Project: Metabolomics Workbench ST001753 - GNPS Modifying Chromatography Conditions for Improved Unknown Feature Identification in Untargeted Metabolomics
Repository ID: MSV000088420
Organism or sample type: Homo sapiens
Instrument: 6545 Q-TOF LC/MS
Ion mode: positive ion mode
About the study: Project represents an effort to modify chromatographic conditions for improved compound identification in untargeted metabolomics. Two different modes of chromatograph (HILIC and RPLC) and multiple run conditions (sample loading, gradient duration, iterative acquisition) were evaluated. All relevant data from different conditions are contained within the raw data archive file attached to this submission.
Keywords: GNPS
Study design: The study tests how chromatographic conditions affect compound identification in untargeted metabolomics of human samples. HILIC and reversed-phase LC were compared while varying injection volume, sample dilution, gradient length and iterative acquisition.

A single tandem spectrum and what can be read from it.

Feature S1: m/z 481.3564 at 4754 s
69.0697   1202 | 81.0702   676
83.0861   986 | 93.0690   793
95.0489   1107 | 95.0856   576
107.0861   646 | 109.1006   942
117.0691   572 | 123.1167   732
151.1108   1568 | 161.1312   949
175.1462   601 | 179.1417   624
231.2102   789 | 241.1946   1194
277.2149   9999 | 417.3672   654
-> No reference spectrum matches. No confident formula. By mass alone: 123.1167 C9H15+, 109.1006 C8H13+, 107.0861 C8H11+, 95.0856 C7H11+, 83.0861 C6H11+, 81.0702 C6H9+, 69.0697 C5H9+.
